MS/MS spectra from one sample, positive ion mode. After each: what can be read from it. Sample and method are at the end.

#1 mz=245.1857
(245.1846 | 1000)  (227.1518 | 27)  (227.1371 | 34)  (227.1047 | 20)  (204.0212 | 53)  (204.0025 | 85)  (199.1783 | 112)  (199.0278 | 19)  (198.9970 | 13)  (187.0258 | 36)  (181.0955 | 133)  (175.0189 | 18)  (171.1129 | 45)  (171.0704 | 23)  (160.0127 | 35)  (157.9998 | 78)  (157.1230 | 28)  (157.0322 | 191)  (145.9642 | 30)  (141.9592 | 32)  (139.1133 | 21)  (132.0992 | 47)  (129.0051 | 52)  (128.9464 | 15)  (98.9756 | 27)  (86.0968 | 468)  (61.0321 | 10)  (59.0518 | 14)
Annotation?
Ion C12H25N2O3+, likely [M+H]+ of C12H24N2O3; structure open. Retention time: 9.8 min.

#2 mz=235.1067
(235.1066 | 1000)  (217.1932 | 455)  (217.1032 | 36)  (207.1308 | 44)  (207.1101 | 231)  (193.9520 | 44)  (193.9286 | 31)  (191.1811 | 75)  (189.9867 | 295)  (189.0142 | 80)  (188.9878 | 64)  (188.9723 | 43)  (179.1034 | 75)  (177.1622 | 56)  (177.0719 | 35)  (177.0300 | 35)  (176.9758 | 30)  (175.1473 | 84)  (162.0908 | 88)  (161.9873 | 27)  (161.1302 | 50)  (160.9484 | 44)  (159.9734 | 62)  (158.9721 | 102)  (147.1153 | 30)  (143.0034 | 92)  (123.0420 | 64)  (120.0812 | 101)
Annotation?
Fragments with one fitting formula: 120.0812 C8H10N+. Commonly read as 120.0812 (phenylalanine immonium), though other structures fit. Retention time: 9.9 min.

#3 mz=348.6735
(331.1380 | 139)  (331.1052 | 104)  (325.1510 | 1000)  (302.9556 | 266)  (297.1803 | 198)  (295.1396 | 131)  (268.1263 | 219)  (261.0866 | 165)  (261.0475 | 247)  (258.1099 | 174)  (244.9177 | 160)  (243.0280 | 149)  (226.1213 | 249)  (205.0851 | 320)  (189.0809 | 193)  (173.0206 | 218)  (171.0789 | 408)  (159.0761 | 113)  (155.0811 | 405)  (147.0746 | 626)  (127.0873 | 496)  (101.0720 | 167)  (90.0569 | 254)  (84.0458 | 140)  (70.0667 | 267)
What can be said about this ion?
Fragments with one fitting formula: 101.0720 C4H9N2O+, 84.0458 C4H6NO+, 70.0667 C4H8N+. Commonly read as 70.0667 (proline immonium), though other structures fit. Retention time: 10.0 min.

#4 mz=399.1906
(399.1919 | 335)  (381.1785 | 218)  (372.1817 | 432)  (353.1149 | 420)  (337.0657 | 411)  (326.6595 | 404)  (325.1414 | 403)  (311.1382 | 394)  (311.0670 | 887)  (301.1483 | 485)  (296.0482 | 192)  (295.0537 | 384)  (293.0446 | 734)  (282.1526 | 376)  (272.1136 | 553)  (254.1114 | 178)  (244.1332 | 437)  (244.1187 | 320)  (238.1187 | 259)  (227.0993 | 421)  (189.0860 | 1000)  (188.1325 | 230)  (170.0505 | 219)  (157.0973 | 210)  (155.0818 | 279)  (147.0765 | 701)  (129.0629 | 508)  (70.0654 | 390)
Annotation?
Mass differences fit H2O to 381.1785, HCN to 372.1817. Tentative composition C22H27N2O5+. Retention time: 10.0 min.

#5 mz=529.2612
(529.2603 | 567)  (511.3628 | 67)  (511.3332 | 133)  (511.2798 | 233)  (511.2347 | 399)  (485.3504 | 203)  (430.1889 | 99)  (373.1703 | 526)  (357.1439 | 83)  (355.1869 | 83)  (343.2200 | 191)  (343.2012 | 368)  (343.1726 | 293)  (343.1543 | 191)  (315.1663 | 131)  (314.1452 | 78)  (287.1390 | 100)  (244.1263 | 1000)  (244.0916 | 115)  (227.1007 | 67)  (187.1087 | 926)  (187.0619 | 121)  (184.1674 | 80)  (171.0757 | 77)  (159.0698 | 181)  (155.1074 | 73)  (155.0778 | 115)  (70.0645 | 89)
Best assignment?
Ion C22H37N6O9+, likely [M+H]+ of C22H36N6O9; structure open. This scan alone may not settle the call. Retention time: 10.1 min.
Candidates for C22H36N6O9 [M+H]+, with the chance of each: CC(NC(=O)C1CCCN1C(=O)CNC(=O)C(NC(=O)C(CCC(=O)O)NC(=O)CN)C(C)C)C(=O)O (in silico) (11%) | not listed (89%)

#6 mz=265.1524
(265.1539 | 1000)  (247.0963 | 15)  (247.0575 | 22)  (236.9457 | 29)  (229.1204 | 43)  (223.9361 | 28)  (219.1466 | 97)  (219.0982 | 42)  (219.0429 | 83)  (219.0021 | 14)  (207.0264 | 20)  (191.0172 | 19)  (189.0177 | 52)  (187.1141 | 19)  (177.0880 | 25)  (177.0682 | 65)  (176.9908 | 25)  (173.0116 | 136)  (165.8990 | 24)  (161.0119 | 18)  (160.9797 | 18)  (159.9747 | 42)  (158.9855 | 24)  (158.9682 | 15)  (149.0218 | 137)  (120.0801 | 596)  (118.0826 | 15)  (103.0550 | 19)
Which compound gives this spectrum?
Mass differences fit CH2O2 to 219.1466. Tentatively Phenylalanylvaline, CC(C)C(NC(=O)C(N)Cc1ccccc1)C(=O)O or a related isomer (C14H20N2O3, [M+H]+). This scan alone may not settle the call. Retention time: 10.1 min.
Candidates for C14H20N2O3 [M+H]+, with the chance of each: Phenylalanylvaline, CC(C)C(NC(=O)C(N)Cc1ccccc1)C(=O)O (25%) | not listed (75%)

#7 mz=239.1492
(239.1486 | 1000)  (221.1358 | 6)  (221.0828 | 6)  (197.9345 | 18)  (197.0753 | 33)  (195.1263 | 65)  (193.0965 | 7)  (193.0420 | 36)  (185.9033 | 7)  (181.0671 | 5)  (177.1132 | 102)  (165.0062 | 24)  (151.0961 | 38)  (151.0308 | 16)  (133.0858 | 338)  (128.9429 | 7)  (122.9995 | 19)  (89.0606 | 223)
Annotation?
Tentative composition C10H23O6+. Possibly formed in the source. Retention time: 10.1 min.

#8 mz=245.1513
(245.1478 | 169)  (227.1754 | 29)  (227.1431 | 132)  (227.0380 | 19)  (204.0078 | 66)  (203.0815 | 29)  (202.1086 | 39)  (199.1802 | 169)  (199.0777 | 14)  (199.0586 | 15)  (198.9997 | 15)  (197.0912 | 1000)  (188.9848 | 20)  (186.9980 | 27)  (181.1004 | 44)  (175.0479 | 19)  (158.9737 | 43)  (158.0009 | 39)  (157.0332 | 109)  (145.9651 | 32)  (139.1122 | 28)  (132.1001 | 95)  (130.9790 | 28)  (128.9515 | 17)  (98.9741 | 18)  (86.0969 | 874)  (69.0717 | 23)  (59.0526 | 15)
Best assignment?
Fragments with one fitting formula: 86.0969 C5H12N+. Commonly read as 86.0969 (leucine or isoleucine immonium), though other structures fit. Formula candidates: C11H21N2O4+ 0.38. Retention time: 10.1 min.

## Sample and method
Instrument: TripleTOF 5600
Method: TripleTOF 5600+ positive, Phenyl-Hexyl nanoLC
Treatment: 5.13 M NaCl
Run type: medium control
Material: culture medium
Dataset: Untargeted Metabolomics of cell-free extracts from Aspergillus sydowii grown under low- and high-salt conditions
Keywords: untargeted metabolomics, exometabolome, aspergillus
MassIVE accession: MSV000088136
